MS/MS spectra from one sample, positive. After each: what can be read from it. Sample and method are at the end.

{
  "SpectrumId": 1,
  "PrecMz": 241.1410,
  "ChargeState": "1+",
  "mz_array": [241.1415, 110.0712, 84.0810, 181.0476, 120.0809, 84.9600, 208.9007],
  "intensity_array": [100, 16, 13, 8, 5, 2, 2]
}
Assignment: Low-mass fragments fit 120.0809 C8H10N+, 110.0712 C5H8N3+, 84.0810 C5H10N+. Commonly read as 120.0809 (phenylalanine immonium), 110.0712 (histidine immonium), 84.0810 (lysine or pipecolate immonium), though other structures fit. It comes off at 3.1 min.

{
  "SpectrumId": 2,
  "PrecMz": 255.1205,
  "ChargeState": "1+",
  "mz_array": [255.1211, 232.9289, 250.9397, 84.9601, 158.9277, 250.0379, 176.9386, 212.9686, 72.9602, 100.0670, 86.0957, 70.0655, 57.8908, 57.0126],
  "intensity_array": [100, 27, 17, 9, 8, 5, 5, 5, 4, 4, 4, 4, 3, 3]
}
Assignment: Likely inorganic or metal-containing ion. This scan alone may not settle the call. Confidence 0.78. It comes off at 3.2 min.

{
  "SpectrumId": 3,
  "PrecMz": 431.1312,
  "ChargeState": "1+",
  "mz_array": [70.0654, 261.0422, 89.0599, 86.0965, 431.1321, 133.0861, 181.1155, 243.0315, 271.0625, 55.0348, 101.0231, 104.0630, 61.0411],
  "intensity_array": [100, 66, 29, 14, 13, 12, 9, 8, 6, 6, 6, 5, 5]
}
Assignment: Low-mass fragments fit 133.0861 C6H13O3+, 101.0231 C4H5O3+, 89.0599 C4H9O2+, 86.0965 C5H12N+, 70.0654 C4H8N+. Commonly read as 89.0599 (polyethylene glycol unit), 70.0654 (proline immonium), though other structures fit. It comes off at 3.2 min.

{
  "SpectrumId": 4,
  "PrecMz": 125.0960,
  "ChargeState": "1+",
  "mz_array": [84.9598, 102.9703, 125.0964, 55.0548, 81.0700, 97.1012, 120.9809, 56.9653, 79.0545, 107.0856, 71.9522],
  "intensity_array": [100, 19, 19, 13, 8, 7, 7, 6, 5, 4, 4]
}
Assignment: C8H13O+; most likely C8H12O as [M+H]+. No structure assigned. Much of the strong signal is not assigned to this ion. It comes off at 3.2 min.

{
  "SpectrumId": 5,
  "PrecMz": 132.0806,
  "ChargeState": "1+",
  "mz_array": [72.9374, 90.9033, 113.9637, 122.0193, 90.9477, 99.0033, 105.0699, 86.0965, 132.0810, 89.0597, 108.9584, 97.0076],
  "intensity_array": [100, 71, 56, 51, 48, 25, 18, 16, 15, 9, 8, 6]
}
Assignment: Ion formula probably C9H10N+. Much of the strong signal is not assigned to this ion. It comes off at 3.3 min.

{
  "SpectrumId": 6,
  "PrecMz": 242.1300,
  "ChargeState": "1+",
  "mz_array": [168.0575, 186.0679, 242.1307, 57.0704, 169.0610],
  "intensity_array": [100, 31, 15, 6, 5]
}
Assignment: Likely threo-Dihydrobupropion, CC(NC(C)(C)C)C(O)c1cccc(Cl)c1 (C13H20ClNO, [M+H]+). Likely class: Benzene and substituted derivatives. Confidence 0.87. It comes off at 3.3 min.
Ranked candidates for C13H20ClNO [M+H]+: threo-Dihydrobupropion, CC(NC(C)(C)C)C(O)c1cccc(Cl)c1: 87%; something else: 13%
Peaks: m/z 242.1307 C13H21ClNO+ (precursor); m/z 186.0679 C9H13ClNO+ (piece *NC(C)C(O)c1cccc(Cl)c1); m/z 168.0575 C9H11ClN+ (loss of C4H10O); m/z 57.0704 C4H9+ (piece *C(C)(C)C)

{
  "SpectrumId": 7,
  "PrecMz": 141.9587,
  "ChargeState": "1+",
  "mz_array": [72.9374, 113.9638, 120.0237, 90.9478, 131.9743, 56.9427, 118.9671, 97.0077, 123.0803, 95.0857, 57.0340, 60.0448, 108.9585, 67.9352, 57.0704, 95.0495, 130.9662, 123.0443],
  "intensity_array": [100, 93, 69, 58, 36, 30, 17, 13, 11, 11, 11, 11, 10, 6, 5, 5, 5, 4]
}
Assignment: Likely inorganic or metal-containing ion. Confidence 0.80. It comes off at 3.3 min.

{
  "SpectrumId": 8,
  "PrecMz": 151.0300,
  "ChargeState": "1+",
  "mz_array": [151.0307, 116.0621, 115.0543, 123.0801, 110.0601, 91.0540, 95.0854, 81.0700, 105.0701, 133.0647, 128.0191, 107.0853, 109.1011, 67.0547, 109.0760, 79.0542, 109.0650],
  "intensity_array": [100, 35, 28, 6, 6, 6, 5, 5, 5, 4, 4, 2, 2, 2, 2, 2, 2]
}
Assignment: Mass differences fit HCl to 115.0543. Low-mass fragments fit 115.0543 C9H7+, 91.0540 C7H7+. Commonly read as 91.0540 (benzyl or tropylium), though other structures fit. It comes off at 3.3 min.

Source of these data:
Source: Homo sapiens
Mass spectrometer: Q Exactive
This injection: material: saliva; time: waking; extract: 80% methanol
Study: SEED - Saliva Dataset
